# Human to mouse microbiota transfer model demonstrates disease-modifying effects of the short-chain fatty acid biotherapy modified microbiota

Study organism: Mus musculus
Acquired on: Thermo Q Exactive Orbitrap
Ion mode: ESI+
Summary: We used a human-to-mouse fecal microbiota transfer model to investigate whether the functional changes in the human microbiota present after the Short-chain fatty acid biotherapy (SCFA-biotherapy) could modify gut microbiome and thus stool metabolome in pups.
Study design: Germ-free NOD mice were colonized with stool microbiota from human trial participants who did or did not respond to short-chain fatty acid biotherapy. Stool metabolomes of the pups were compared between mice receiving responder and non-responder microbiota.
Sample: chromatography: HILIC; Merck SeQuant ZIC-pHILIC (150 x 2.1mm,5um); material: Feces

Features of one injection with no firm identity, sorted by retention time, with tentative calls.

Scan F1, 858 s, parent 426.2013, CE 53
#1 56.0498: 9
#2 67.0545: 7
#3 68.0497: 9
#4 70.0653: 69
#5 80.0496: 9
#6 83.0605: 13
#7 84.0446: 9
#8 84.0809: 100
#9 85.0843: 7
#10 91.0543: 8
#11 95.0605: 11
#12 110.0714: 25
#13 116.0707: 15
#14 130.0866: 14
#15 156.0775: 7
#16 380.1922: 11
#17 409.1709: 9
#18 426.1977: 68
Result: By mass alone: 156.0775 C6H10N3O2+, 130.0866 C6H12NO2+, 116.0707 C5H10NO2+, 110.0714 C5H8N3+, 95.0605 C5H7N2+, 91.0543 C7H7+, 84.0809 C5H10N+, 84.0446 C4H6NO+, 83.0605 C4H7N2+, 80.0496 C5H6N+, 70.0653 C4H8N+, 68.0497 C4H6N+, 67.0545 C5H7+, 56.0498 C3H6N+. Commonly read as 110.0714 (histidine immonium), 84.0809 (lysine or pipecolate immonium), 70.0653 (proline immonium), though other structures fit. Candidate ion formulas, none certain: C21H29N3NaO5+, score 0.09.

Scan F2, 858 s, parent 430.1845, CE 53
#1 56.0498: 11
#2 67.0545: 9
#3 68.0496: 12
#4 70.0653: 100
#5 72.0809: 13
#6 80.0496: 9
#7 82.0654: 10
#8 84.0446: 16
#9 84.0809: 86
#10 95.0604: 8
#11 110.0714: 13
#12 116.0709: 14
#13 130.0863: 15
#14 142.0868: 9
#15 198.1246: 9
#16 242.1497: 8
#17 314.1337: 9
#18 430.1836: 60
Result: Candidate ion formulas, none certain: C17H26F2N7O2S+, score 0.86. Top candidate: [M+H]+ of C17H25F2N7O2S. If C17H26F2N7O2S+: fragments: 314.1337 C14H21FN3O2S+, 242.1497 C9H22F2N3S+, 198.1246 C9H16N3O2+, 142.0868 C7H12NO2+, 130.0863 C6H12NO2+, 116.0709 C5H10NO2+, 110.0714 C5H8N3+, 95.0604 C5H7N2+, 84.0809 C5H10N+, 84.0446 C4H6NO+, 82.0654 C5H8N+, 80.0496 C5H6N+, 72.0809 C4H10N+, 70.0653 C4H8N+, 68.0496 C4H6N+, 67.0545 C5H7+, 56.0498 C3H6N+.

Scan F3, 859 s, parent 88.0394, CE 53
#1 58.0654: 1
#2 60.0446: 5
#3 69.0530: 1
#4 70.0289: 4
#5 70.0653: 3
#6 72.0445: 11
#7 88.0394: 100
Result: Composition C3H6NO2+; not identified further. May be an in-source fragment.

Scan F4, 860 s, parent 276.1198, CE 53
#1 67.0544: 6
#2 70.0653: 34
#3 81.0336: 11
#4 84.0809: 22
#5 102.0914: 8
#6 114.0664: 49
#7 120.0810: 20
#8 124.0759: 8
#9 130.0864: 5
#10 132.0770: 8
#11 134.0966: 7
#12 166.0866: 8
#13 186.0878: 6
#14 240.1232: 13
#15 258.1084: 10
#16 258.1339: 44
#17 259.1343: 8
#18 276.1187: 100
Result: Tentative composition C10H18N3O6+. The spectrum may be mixed.
Annotated peaks: 276.1187: C10H18N3O6+ (precursor); 258.1084: C10H16N3O5+; 186.0878: C7H12N3O3+; 166.0866: C9H12NO2+; 134.0966: C9H12N+; 132.0770: C4H10N3O2+; 130.0864: C6H12NO2+; 124.0759: C7H10NO+; 120.0810: C8H10N+; 114.0664: C4H8N3O+; 102.0914: C5H12NO+; 84.0809: C5H10N+; 81.0336: C5H5O+; 70.0653: C4H8N+; 67.0544: C5H7+

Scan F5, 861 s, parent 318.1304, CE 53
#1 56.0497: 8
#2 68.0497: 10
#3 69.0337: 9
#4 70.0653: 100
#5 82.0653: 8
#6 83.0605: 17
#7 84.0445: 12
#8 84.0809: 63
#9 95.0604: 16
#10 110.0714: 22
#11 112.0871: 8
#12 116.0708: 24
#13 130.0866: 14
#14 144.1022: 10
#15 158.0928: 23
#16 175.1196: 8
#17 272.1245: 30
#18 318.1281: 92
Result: Losses from the precursor: CH2O2 to 272.1245. Candidate ion formulas, none certain: C12H20N3O7+, score 0.86; C13H24N3O2S2+, score 0.12. Top candidate: [M+H]+ of C12H19N3O7. If C12H20N3O7+: fragments: 272.1245 C11H18N3O5+, 158.0928 C6H12N3O2+, 144.1022 C7H14NO2+, 130.0866 C6H12NO2+, 116.0708 C5H10NO2+, 112.0871 C5H10N3+, 110.0714 C5H8N3+, 95.0604 C5H7N2+, 84.0809 C5H10N+, 84.0445 C4H6NO+, 83.0605 C4H7N2+, 82.0653 C5H8N+, 70.0653 C4H8N+, 69.0337 C4H5O+, 68.0497 C4H6N+, 56.0497 C3H6N+.

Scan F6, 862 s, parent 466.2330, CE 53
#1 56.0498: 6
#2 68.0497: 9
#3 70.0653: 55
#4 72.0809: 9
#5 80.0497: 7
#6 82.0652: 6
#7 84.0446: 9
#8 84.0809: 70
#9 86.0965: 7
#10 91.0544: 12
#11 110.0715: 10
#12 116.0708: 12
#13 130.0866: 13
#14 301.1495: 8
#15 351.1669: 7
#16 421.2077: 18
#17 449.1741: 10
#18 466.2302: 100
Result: By mass alone: 130.0866 C6H12NO2+, 116.0708 C5H10NO2+, 110.0715 C5H8N3+, 91.0544 C7H7+, 86.0965 C5H12N+, 84.0809 C5H10N+, 84.0446 C4H6NO+, 82.0652 C5H8N+, 80.0497 C5H6N+, 72.0809 C4H10N+, 70.0653 C4H8N+, 68.0497 C4H6N+, 56.0498 C3H6N+. Commonly read as 91.0544 (benzyl or tropylium), 84.0809 (lysine or pipecolate immonium), 70.0653 (proline immonium), though other structures fit.

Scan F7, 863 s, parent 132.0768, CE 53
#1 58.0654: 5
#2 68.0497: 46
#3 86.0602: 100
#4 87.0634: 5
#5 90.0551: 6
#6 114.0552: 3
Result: Composition C4H10N3O2+; not identified further. The spectrum may be mixed.

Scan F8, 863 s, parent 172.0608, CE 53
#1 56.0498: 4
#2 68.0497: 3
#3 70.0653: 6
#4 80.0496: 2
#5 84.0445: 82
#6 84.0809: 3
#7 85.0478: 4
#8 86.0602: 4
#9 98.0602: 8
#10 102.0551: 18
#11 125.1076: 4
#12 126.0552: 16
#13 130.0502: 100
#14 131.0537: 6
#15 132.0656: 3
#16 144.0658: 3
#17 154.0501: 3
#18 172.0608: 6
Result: Tentatively N-acetyl-dl-glutamic acid, CC(=O)NC(CCC(=O)O)C(=O)O (C7H11NO5, [M+H-H2O]+). Class: Carboxylic acids and derivatives.
Possible structures for C7H11NO5 [M+H-H2O]+ (probability): N-acetyl-dl-glutamic acid, CC(=O)NC(CCC(=O)O)C(=O)O, p=63%; something else, p=37%
Annotated peaks: 172.0608: C7H10NO4+ (precursor); 130.0502: C5H8NO3+; 126.0552: C6H8NO2+; 102.0551: C4H8NO2+; 98.0602: C5H8NO+; 84.0445: C4H6NO+; 70.0653: C4H8N+

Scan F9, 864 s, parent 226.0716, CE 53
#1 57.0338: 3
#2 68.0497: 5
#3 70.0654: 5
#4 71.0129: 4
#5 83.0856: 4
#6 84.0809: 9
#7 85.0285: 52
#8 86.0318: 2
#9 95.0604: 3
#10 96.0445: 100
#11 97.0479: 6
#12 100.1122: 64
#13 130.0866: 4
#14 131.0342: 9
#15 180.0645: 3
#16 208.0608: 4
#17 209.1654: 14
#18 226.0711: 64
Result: Tentative composition C10H12NO5+.
Possible structures for C10H11NO5 [M+H]+ (probability): C=C1CC(OC(=O)C=CC(=O)OC)C(=O)N1, p=15%; 2-pyridin-2-yloxypentanedioic acid, O=C(O)CCC(Oc1ccccn1)C(=O)O, p=5%; something else, p=80%
Annotated peaks: 226.0711: C10H12NO5+ (precursor); 131.0342: C5H7O4+; 96.0445: C5H6NO+; 85.0285: C4H5O2+; 70.0654: C4H8N+; 68.0497: C4H6N+

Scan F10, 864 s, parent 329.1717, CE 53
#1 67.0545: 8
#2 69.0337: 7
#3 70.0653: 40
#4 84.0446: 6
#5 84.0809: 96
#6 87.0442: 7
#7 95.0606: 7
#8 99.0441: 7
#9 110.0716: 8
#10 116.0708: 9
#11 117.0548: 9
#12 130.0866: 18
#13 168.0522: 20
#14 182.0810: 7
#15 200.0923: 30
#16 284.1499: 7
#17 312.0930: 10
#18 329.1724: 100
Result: By mass alone: 130.0866 C6H12NO2+, 117.0548 C5H9O3+, 116.0708 C5H10NO2+, 110.0716 C5H8N3+, 99.0441 C5H7O2+, 95.0606 C5H7N2+, 87.0442 C4H7O2+, 84.0809 C5H10N+, 84.0446 C4H6NO+, 70.0653 C4H8N+, 69.0337 C4H5O+, 67.0545 C5H7+. Commonly read as 84.0809 (lysine or pipecolate immonium), 70.0653 (proline immonium), though other structures fit. Candidate ion formulas, none certain: C15H25N2O6+, score 0.40.

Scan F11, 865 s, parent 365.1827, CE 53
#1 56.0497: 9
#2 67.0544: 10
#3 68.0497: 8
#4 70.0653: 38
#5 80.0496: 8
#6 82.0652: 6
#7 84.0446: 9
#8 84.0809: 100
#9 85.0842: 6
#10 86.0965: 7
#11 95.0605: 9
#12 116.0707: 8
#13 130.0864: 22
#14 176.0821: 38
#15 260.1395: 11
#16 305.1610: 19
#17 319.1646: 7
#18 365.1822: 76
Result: Candidate ion formulas, none certain: C17H25N4O5+, score 0.66. Top candidate: [M+H]+ of C17H24N4O5. If C17H25N4O5+: main product ions: 305.1610 C15H21N4O3+, 260.1395 C14H18N3O2+, 176.0821 C9H10N3O+, 130.0864 C6H12NO2+, 116.0707 C5H10NO2+, 95.0605 C5H7N2+, 86.0965 C5H12N+, 84.0809 C5H10N+, 84.0446 C4H6NO+, 82.0652 C5H8N+, 80.0496 C5H6N+, 70.0653 C4H8N+, 68.0497 C4H6N+, 67.0544 C5H7+, 56.0497 C3H6N+. The spectrum may be mixed.

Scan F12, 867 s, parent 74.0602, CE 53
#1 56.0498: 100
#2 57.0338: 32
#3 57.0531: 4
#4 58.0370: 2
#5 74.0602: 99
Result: Likely formula C3H7NO ([M+H]+, ion C3H8NO+).
Possible structures for C3H7NO [M+H]+ (probability): Aminoacetone, CC(=O)CN, p=24%; Acetone oxime, CC(C)=NO, p=6%; N-Methylacetamide, CNC(C)=O, p=3%; 3-Aminopropanal, NCCC=O, p=3%; something else, p=64%
Annotated peaks: 74.0602: C3H8NO+ (precursor); 57.0338: C3H5O+; 56.0498: C3H6N+

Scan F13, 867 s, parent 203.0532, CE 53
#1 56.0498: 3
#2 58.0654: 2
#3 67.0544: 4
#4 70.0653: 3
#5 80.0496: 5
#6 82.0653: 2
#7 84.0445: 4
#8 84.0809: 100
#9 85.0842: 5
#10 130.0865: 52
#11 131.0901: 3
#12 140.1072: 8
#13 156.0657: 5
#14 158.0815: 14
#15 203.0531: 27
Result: By mass alone: 80.0496 C5H6N+. The spectrum may be mixed.

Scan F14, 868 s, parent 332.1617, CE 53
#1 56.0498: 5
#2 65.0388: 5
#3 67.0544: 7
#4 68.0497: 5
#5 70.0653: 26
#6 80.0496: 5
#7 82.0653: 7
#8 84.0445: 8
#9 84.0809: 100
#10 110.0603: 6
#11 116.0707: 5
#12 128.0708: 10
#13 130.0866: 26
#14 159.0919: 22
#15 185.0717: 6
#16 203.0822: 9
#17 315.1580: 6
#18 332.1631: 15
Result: By mass alone: 159.0919 C10H11N2+, 130.0866 C6H12NO2+, 128.0708 C6H10NO2+, 116.0707 C5H10NO2+, 110.0603 C6H8NO+, 84.0809 C5H10N+, 84.0445 C4H6NO+, 82.0653 C5H8N+, 80.0496 C5H6N+, 70.0653 C4H8N+, 67.0544 C5H7+, 56.0498 C3H6N+. Commonly read as 159.0919 (tryptophan immonium), 84.0809 (lysine or pipecolate immonium), 70.0653 (proline immonium), though other structures fit.

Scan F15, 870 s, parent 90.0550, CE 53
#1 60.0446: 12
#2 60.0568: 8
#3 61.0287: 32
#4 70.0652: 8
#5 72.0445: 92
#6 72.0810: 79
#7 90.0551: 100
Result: Tentative composition C3H8NO2+. May be an in-source fragment.
Annotated peaks: 90.0551: C3H8NO2+ (precursor); 72.0445: C3H6NO+; 61.0287: C2H5O2+; 60.0446: C2H6NO+

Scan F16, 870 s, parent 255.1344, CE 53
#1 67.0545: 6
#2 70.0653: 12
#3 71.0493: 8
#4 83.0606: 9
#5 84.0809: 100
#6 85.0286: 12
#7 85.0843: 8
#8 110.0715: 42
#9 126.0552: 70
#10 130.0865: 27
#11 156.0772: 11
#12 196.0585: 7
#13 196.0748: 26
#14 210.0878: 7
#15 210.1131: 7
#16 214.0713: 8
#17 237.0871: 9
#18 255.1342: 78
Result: Tentative composition C12H19N2O4+. Class: Carboxylic acids and derivatives.
Possible structures for C12H18N2O4 [M+H]+ (probability): Pyridosine, Cc1cc(=O)c(O)cn1CCCCC(N)C(=O)O, p=20%; Cc1c(O)c(=O)ccn1CCCCC(N)C(=O)O, p=3%; something else, p=77%
Annotated peaks: 255.1342: C12H19N2O4+ (precursor); 210.1131: C11H16NO3+; 130.0865: C6H12NO2+; 126.0552: C6H8NO2+; 85.0286: C4H5O2+; 84.0809: C5H10N+; 83.0606: C4H7N2+; 71.0493: C4H7O+; 70.0653: C4H8N+; 67.0545: C5H7+

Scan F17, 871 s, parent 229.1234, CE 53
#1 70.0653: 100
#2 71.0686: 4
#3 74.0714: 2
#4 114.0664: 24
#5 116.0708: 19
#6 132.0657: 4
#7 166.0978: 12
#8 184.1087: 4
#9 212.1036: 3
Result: By mass alone: 70.0653 C4H8N+. Commonly read as 70.0653 (proline immonium), though other structures fit. The spectrum may be mixed.

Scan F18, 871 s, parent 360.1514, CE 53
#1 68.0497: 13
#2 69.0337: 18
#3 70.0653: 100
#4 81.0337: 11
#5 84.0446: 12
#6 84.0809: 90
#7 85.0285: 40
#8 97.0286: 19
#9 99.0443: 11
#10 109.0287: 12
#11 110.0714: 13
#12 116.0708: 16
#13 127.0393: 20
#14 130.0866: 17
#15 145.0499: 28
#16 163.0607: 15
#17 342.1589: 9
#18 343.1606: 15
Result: By mass alone: 163.0607 C6H11O5+, 145.0499 C6H9O4+, 130.0866 C6H12NO2+, 127.0393 C6H7O3+, 116.0708 C5H10NO2+, 110.0714 C5H8N3+, 109.0287 C6H5O2+, 99.0443 C5H7O2+, 97.0286 C5H5O2+, 85.0285 C4H5O2+, 84.0809 C5H10N+, 84.0446 C4H6NO+, 81.0337 C5H5O+, 70.0653 C4H8N+, 69.0337 C4H5O+, 68.0497 C4H6N+. Commonly read as 163.0607 (hexose oxonium), 84.0809 (lysine or pipecolate immonium), 70.0653 (proline immonium), though other structures fit. Candidate ion formulas, none certain: C12H26NO11+, score 0.15. The spectrum may be mixed.

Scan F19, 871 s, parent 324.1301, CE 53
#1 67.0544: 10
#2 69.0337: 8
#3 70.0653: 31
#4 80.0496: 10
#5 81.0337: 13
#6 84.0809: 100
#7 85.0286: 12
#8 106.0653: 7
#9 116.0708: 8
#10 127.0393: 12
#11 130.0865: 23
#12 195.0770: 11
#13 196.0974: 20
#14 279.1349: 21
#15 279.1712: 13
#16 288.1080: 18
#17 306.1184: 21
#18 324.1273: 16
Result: Tentative composition C12H22NO9+. Another ion of the same compound would help confirm this. The spectrum may be mixed.
Annotated peaks: 324.1273: C12H22NO9+ (precursor); 306.1184: C12H20NO8+; 288.1080: C12H18NO7+; 196.0974: C10H14NO3+; 130.0865: C6H12NO2+; 127.0393: C6H7O3+; 116.0708: C5H10NO2+; 106.0653: C7H8N+; 85.0286: C4H5O2+; 84.0809: C5H10N+; 81.0337: C5H5O+; 80.0496: C5H6N+; 70.0653: C4H8N+; 69.0337: C4H5O+; 67.0544: C5H7+

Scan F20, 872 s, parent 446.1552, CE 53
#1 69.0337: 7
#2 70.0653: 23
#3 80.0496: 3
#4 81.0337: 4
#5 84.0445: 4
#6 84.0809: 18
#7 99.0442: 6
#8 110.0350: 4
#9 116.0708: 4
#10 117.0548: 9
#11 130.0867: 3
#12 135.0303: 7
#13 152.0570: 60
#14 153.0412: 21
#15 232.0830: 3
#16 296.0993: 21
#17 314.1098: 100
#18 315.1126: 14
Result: By mass alone: 135.0303 C5H3N4O+, 117.0548 C5H9O3+, 99.0442 C5H7O2+, 84.0809 C5H10N+, 70.0653 C4H8N+, 69.0337 C4H5O+. Commonly read as 84.0809 (lysine or pipecolate immonium), 70.0653 (proline immonium), though other structures fit.

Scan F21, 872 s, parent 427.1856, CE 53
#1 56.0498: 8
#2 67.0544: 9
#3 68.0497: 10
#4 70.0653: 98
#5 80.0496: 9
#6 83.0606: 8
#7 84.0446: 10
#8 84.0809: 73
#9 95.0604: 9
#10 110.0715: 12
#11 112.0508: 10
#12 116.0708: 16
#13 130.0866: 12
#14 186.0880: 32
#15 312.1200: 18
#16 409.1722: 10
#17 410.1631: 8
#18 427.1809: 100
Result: By mass alone: 130.0866 C6H12NO2+, 116.0708 C5H10NO2+, 112.0508 C4H6N3O+, 110.0715 C5H8N3+, 95.0604 C5H7N2+, 84.0809 C5H10N+, 84.0446 C4H6NO+, 83.0606 C4H7N2+, 80.0496 C5H6N+, 70.0653 C4H8N+, 68.0497 C4H6N+, 67.0544 C5H7+, 56.0498 C3H6N+. Commonly read as 84.0809 (lysine or pipecolate immonium), 70.0653 (proline immonium), though other structures fit.

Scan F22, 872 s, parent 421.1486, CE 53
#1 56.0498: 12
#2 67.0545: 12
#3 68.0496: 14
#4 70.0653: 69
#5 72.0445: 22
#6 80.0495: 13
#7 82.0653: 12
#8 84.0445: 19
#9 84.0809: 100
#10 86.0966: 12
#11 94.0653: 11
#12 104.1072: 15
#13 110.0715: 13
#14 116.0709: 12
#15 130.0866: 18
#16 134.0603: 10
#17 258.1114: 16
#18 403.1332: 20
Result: By mass alone: 130.0866 C6H12NO2+, 116.0709 C5H10NO2+, 110.0715 C5H8N3+, 104.1072 C5H14NO+, 94.0653 C6H8N+, 86.0966 C5H12N+, 84.0809 C5H10N+, 84.0445 C4H6NO+, 82.0653 C5H8N+, 80.0495 C5H6N+, 72.0445 C3H6NO+, 70.0653 C4H8N+, 68.0496 C4H6N+, 67.0545 C5H7+, 56.0498 C3H6N+. Commonly read as 104.1072 (choline), 84.0809 (lysine or pipecolate immonium), 84.0445 (glutamate or glutamine fragment), though other structures fit. Candidate ion formulas, none certain: C15H26N4O8P+, score 0.11.

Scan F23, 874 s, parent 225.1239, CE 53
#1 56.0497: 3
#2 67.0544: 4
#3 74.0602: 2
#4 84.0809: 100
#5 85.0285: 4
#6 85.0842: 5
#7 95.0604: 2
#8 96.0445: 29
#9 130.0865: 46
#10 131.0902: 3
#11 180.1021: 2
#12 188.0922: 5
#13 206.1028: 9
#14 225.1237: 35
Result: Composition C11H17N2O3+; not identified further. Class: Carboxylic acids and derivatives.
Possible structures (probability): 2-amino-6-(3-hydroxypyridin-1-ium-1-yl)hexanoic acid, NC(CCCC[n+]1cccc(O)c1)C(=O)O as [M]+, p=30%; NC(CCCCn1ccc(=O)cc1)C(=O)O as [M+H]+ (in silico), p=4%; something else, p=66%
Annotated peaks: 225.1237: C11H17N2O3+ (precursor); 130.0865: C6H12NO2+; 96.0445: C5H6NO+; 84.0809: C5H10N+; 67.0544: C5H7+

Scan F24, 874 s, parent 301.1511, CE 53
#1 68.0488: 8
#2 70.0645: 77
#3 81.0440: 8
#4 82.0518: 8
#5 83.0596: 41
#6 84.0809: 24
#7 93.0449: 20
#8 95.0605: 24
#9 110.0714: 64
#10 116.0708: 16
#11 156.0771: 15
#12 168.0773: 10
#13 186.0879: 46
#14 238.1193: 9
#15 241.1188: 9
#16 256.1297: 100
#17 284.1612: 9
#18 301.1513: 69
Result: Likely formula C12H20N4O5 ([M+H]+, ion C12H21N4O5+).
Possible structures for C12H20N4O5 [M+H]+ (probability): NC(CCCN=C1NC(=O)C(CC=C(O)CO)N1)C(=O)O (in silico), p=11%; something else, p=89%
Annotated peaks: 301.1513: C12H21N4O5+ (precursor); 256.1297: C11H18N3O4+; 241.1188: C11H17N2O4+; 238.1193: C11H16N3O3+; 186.0879: C7H12N3O3+; 168.0773: C7H10N3O2+; 156.0771: C6H10N3O2+; 116.0708: C5H10NO2+; 110.0714: C5H8N3+; 95.0605: C5H7N2+; 93.0449: C5H5N2+; 84.0809: C5H10N+; 83.0596: C4H7N2+; 81.0440: C4H5N2+; 70.0645: C4H8N+; 68.0488: C4H6N+

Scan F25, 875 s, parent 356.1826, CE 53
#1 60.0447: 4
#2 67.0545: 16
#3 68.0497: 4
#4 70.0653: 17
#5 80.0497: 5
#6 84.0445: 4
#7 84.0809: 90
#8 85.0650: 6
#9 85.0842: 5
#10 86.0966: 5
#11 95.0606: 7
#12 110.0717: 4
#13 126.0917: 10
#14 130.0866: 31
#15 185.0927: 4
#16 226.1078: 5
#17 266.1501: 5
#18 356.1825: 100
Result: Candidate ion formulas, none certain: C16H26N3O6+, score 0.64. Top candidate: [M+H]+ of C16H25N3O6. If C16H26N3O6+: peaks explained: 266.1501 C13H20N3O3+, 226.1078 C11H16NO4+, 185.0927 C8H13N2O3+, 130.0866 C6H12NO2+, 126.0917 C7H12NO+, 110.0717 C5H8N3+, 95.0606 C5H7N2+, 86.0966 C5H12N+, 85.0650 C5H9O+, 84.0809 C5H10N+, 84.0445 C4H6NO+, 80.0497 C5H6N+, 70.0653 C4H8N+, 68.0497 C4H6N+, 67.0545 C5H7+, 60.0447 C2H6NO+.
